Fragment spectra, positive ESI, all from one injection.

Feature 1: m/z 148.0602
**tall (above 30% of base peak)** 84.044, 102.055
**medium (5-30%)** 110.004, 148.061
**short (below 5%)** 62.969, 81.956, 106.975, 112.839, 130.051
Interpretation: [M+H]+ of C5H9NO4, probably glutamic acid, NC(CCC(=O)O)C(=O)O. Likely class: Carboxylic acids and derivatives. Observed at 740 s.
Candidates for C5H9NO4 [M+H]+, with the chance of each: glutamic acid, NC(CCC(=O)O)C(=O)O: 0.90 | not listed: 0.10
Annotated peaks: 84.044 = C4H6NO+ loss of CH2O2 + H2O | 102.055 = C4H8NO2+ loss of CH2O2 | 148.061 = C5H10NO4+ precursor

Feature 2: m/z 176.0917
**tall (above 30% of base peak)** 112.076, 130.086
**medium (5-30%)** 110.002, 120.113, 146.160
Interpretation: Ion C7H14NO4+, likely [M+H]+ of C7H13NO4; structure open. Likely class: Carboxylic acids and derivatives. Observed at 539 s.
Annotated peaks: 112.076 = C6H10NO+ loss of CH2O2 + H2O | 130.086 = C6H12NO2+ loss of CH2O2

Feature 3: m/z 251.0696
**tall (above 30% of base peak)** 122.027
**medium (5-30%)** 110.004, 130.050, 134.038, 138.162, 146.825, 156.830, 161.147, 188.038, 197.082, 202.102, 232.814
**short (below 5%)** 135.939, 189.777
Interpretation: Likely gamma-Glutamylcysteine, NC(CCC(=O)NC(CS)C(=O)O)C(=O)O or a close isomer (C8H14N2O5S, [M+H]+). Likely class: Carboxylic acids and derivatives. Observed at 699 s.
Candidates for C8H14N2O5S [M+H]+, with the chance of each: gamma-Glutamylcysteine, NC(CCC(=O)NC(CS)C(=O)O)C(=O)O: 0.33 | glutamylcysteine, NC(CCC(=O)O)C(=O)NC(CS)C(=O)O: 0.04 | not listed: 0.63
Annotated peaks: 122.027 = C3H8NO2S+ | 130.050 = C5H8NO3+ | 188.038 = C7H10NO3S+ loss of CH5NO2

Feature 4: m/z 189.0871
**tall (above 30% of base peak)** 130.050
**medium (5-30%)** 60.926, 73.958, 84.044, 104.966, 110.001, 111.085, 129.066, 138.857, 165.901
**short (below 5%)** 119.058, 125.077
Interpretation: By mass alone: 130.050 C5H8NO3+, 84.044 C4H6NO+. Observed at 479 s.

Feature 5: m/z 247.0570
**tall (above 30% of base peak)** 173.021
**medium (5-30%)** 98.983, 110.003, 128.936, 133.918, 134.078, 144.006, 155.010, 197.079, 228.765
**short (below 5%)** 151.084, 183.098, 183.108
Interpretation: Ranked ion formulas (unconfirmed): C6H16O8P+ (39% of fragment height). Observed at 609 s.

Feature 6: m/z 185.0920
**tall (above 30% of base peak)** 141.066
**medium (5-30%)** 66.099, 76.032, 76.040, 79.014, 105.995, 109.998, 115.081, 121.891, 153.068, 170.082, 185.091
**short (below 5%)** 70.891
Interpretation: Best ion formula, uncertain: C8H13N2O3+. Observed at 330 s.
Annotated peaks: 76.040 = C2H6NO2+ | 141.066 = C6H9N2O2+ loss of C2H4O | 185.091 = C8H13N2O3+ precursor

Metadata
Organism: Schizosaccharomyces pombe
MS platform: LTQ Orbitrap Classic (Thermo Scientific)
Sample: material: cell extract
Study: MetaboLights MTBLS316 - GNPS Specific biomarkers for stochastic division patterns and starvation-induced quiescence under limited glucose levels in fission yeast
Keywords: Schizosaccharomyces pombe
